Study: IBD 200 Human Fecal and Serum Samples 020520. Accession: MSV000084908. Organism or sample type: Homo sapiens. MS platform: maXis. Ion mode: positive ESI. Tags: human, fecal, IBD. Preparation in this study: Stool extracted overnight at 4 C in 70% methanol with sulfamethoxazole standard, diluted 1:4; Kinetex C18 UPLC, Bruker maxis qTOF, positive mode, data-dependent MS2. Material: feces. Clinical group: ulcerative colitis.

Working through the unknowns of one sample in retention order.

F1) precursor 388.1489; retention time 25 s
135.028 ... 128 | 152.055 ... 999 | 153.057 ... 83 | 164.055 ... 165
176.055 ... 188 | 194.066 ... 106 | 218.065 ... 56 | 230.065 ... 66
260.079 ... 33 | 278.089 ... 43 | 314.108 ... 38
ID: Ion formula probably C14H22N5O8+.
Assigned peaks: 230.065 C9H12NO6+ loss of C5H10N4O2 | 218.065 C8H12NO6+ loss of C6H10N4O2 | 194.066 C7H8N5O2+ loss of C7H14O6 | 176.055 C7H6N5O+ | 164.055 C6H6N5O+ | 152.055 C5H6N5O+

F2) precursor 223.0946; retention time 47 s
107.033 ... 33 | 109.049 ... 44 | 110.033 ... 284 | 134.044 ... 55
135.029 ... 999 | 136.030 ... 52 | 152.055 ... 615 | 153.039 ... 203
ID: Ion formula probably C8H11N6O2+.
Assigned peaks: 153.039 C5H5N4O2+ loss of C3H6N2 | 152.055 C5H6N5O+ loss of C3H5NO | 135.029 C5H3N4O+ loss of C3H8N2O | 134.044 C5H4N5+ loss of C3H7NO2 | 110.033 C4H4N3O+ loss of C4H7N3O | 109.049 C4H5N4+ loss of C4H6N2O2
Chance of each structure for C8H10N6O2 [M+H]+: 2-amino-9-(1,2-oxazolidin-5-yl)-1H-purin-6-one, Nc1nc2c(ncn2C2CCNO2)c(=O)[nH]1, p=0.18 | 3-(2-amino-6-oxo-1H-purin-7-yl)propanamide, NC(=O)CCn1cnc2nc(N)[nH]c(=O)c21, p=0.10 | something else, p=0.72

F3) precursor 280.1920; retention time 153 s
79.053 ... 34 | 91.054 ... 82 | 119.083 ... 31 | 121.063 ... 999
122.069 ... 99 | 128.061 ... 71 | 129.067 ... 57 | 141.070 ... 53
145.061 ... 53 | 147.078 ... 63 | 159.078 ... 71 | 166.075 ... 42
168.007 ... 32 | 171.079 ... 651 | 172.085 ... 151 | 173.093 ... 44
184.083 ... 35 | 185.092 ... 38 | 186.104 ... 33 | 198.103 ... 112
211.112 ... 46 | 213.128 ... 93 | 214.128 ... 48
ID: Ion formula probably C16H26NO3+.
Assigned peaks: 147.078 C10H11O+ loss of C6H15NO2 | 129.067 C10H9+ loss of C6H17NO3 | 121.063 C8H9O+ loss of C8H17NO2 | 91.054 C7H7+ loss of C9H19NO3

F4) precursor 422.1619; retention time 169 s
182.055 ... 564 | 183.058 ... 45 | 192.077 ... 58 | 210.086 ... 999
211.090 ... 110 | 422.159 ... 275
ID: [M+H]+ of C19H24ClN5O4; best candidate, uncertain: O=c1n(CCCN2CCN(c3ccc(O)c(Cl)c3)CC2)nc2n1C=CC(O)C2O.
Chance of each structure for C19H24ClN5O4 [M+H]+: O=c1n(CCCN2CCN(c3ccc(O)c(Cl)c3)CC2)nc2n1C=CC(O)C2O, p=0.50 | something else, p=0.50

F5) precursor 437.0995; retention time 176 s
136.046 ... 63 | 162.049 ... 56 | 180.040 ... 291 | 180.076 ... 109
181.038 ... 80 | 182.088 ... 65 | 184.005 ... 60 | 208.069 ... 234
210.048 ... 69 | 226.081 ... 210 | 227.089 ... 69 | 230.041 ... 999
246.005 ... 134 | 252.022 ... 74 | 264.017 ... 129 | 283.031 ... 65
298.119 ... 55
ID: Ion formula probably C20H18N2NaO8+. This ion alone may not settle the call.
Assigned peaks: 252.022 C12H7NNaO4+ loss of C8H11NO4 | 226.081 C12H13NNaO2+ | 180.076 C11H11NNa+ | 180.040 C10H7NNaO+

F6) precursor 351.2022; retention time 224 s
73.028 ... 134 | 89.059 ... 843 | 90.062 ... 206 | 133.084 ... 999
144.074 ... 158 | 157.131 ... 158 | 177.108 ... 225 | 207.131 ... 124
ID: Fragments with one fitting formula: 89.059 C4H9O2+, 73.028 C3H5O2+. Possible markers: 89.059 (polyethylene glycol unit).

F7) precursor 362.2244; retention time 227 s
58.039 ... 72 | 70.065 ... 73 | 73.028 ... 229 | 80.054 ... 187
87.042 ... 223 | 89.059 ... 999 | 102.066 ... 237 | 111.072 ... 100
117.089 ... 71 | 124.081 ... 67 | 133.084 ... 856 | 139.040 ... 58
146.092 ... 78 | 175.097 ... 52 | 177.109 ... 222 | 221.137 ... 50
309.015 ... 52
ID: Fragments with one fitting formula: 89.059 C4H9O2+, 87.042 C4H7O2+, 73.028 C3H5O2+, 70.065 C4H8N+. Possible markers: 89.059 (polyethylene glycol unit).

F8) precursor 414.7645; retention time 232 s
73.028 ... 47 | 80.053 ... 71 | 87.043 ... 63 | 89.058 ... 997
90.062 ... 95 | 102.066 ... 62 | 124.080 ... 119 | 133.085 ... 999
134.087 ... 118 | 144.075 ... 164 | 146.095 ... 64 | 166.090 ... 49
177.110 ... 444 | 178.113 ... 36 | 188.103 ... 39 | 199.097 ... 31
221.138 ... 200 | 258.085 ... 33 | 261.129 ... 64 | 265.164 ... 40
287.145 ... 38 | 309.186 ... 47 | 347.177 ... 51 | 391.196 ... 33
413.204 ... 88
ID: Fragments with one fitting formula: 146.095 C10H12N+, 89.058 C4H9O2+, 87.043 C4H7O2+. Possible markers: 89.058 (polyethylene glycol unit).

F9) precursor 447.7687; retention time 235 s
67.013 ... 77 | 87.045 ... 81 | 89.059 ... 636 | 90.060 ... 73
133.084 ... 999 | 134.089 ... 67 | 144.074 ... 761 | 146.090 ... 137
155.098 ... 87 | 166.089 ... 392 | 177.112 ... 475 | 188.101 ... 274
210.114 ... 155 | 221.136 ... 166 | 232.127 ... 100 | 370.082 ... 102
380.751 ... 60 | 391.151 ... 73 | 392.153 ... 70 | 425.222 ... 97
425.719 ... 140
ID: Fragments with one fitting formula: 144.074 C5H10N3O2+, 89.059 C4H9O2+. Possible markers: 89.059 (polyethylene glycol unit).

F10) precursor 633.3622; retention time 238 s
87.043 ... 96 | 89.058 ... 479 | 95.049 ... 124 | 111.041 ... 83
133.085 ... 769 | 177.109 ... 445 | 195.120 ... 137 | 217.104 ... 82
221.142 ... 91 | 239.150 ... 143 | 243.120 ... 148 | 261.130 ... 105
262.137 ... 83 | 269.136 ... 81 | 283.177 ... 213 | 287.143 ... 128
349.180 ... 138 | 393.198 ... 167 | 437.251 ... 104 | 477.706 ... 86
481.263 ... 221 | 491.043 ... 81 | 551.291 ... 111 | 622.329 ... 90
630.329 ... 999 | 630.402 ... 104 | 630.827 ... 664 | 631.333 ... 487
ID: Fragments with one fitting formula: 89.058 C4H9O2+, 87.043 C4H7O2+. Possible markers: 89.058 (polyethylene glycol unit).

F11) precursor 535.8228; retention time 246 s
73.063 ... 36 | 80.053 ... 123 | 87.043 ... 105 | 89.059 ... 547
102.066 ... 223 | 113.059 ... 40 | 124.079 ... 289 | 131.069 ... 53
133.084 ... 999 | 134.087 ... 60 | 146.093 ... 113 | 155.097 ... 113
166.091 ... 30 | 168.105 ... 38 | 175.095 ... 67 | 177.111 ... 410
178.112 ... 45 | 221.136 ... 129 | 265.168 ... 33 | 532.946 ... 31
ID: Fragments with one fitting formula: 89.059 C4H9O2+, 87.043 C4H7O2+. Possible markers: 89.059 (polyethylene glycol unit).

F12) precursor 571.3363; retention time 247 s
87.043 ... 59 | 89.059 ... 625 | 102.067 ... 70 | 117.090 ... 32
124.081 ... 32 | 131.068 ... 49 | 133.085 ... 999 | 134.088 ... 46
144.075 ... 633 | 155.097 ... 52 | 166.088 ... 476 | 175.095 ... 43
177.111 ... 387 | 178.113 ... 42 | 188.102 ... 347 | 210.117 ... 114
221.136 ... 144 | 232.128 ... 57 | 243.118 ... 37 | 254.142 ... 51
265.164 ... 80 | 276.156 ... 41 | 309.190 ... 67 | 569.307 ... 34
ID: Fragments with one fitting formula: 89.059 C4H9O2+, 87.043 C4H7O2+. Possible markers: 89.059 (polyethylene glycol unit).

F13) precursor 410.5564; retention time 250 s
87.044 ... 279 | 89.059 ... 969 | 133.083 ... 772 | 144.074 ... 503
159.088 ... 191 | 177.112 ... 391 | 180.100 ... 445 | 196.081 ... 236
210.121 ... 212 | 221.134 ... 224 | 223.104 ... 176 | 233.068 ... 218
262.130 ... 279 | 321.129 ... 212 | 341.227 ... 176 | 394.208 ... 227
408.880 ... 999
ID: Fragments with one fitting formula: 144.074 C5H10N3O2+, 89.059 C4H9O2+, 87.044 C4H7O2+. Possible markers: 89.059 (polyethylene glycol unit).

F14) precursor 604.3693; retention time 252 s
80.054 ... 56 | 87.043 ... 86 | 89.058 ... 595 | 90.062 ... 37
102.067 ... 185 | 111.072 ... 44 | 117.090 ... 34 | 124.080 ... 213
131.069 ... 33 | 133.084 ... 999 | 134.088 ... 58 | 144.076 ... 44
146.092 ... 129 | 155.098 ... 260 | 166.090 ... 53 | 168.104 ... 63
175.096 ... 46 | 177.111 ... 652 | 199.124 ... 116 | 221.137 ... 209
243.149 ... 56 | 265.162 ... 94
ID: Fragments with one fitting formula: 89.058 C4H9O2+, 87.043 C4H7O2+. Possible markers: 89.058 (polyethylene glycol unit).

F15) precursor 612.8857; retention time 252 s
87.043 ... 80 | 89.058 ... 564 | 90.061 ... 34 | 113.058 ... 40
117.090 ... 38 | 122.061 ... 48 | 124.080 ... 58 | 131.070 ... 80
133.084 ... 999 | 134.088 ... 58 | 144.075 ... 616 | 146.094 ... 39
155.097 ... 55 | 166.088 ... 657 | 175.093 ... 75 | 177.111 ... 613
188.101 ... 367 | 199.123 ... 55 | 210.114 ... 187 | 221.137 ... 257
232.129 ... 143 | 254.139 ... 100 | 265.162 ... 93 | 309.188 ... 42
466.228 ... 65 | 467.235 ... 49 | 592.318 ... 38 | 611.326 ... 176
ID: Fragments with one fitting formula: 89.058 C4H9O2+, 87.043 C4H7O2+. Possible markers: 89.058 (polyethylene glycol unit).
